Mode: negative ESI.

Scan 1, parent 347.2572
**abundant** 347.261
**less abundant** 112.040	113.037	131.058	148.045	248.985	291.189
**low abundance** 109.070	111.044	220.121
Ion formula C22H35O3-; adduct and structure open. This scan alone may not settle the call. It comes off at 1.6 min. Energy setting: 30.

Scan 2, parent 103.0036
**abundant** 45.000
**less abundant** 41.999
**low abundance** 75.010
Ion formula probably C3H3O4-. Much of the strong signal is not assigned to this ion. It comes off at 1.6 min. Energy setting: 30.

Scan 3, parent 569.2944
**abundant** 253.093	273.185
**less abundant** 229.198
A weak lead: MGMG 18:5, C27H42O9, [M+CH3COO]-. It comes off at 1.6 min. Energy setting: 30.

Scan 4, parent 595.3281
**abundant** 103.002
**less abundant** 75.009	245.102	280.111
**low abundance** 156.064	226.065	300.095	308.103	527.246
Ion formula probably C28H52O11P-. Another ion of the same compound would help confirm this. Much of the strong signal is not assigned to this ion. It comes off at 1.5 min. Energy setting: 30.

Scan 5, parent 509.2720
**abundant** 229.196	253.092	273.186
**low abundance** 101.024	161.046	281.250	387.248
Assigned ions: 273.186 C18H25O2-, 253.092 C9H17O8-, 229.196 C17H25-. Probably MGMG 18:5, C27H42O9, as [M-H]-. It comes off at 1.6 min. Energy setting: 30.

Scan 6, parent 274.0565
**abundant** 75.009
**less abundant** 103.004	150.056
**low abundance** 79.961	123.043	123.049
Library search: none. No confident formula. Small ions: 103.004 C3H3O4-, 75.009 C2H3O3-. It comes off at 1.6 min. Energy setting: 30.

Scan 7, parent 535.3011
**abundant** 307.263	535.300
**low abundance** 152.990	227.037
A weak lead: LPG 20:2, C26H49O9P, [M-H]-. It comes off at 1.6 min. Energy setting: 30.

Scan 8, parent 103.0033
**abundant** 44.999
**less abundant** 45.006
Ion formula probably C3H3O4-. This scan alone may not settle the call. It comes off at 1.6 min. Energy setting: 30.

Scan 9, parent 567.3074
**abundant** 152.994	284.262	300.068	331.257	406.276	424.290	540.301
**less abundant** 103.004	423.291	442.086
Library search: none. No confident formula. Mass differences fit HCN to 540.301. Small ions: 103.004 C3H3O4-. The spectrum may be mixed. It comes off at 1.5 min. Energy setting: 30.

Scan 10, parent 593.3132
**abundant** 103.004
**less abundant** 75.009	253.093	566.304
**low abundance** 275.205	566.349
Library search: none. No confident formula. Mass differences fit HCN to 566.304. Small ions: 103.004 C3H3O4-, 75.009 C2H3O3-. It comes off at 1.5 min. Energy setting: 30.

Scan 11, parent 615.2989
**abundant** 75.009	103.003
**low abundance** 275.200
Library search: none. Ranked ion formulas (unconfirmed): C30H47O13- (94% of fragment height). Small ions: 103.003 C3H3O4-, 75.009 C2H3O3-. It comes off at 1.5 min. Energy setting: 30.

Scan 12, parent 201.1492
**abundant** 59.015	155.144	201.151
Ion formula C11H21O3-; adduct and structure open. It comes off at 1.6 min. Energy setting: 30.

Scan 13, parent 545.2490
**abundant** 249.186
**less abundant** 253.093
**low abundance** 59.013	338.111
A weak lead: MGMG 18:5, C27H42O9, [M+Cl]-. Another ion of the same compound would help confirm this. It comes off at 1.6 min. Energy setting: 30.

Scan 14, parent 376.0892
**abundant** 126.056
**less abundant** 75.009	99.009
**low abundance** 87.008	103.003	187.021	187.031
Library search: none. No confident formula. Small ions: 87.008 C3H3O3-, 75.009 C2H3O3-. The spectrum may be mixed. It comes off at 1.6 min. Energy setting: 30.

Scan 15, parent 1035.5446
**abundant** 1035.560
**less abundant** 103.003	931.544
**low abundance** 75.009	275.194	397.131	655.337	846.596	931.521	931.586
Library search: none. No confident formula. Small ions: 103.003 C3H3O4-, 75.009 C2H3O3-. It comes off at 1.6 min. Energy setting: 30.

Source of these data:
Mass spectrometer: ABI Sciex 6600 TripleTOF
Run type: pooled QC
Method: HILIC, negative mode
This injection: chromatography: HILIC; ACQUITY UPLC BEH Amide (100 x 2.1mm,1.7um); sample source: holobiont; material: Holobiont
Data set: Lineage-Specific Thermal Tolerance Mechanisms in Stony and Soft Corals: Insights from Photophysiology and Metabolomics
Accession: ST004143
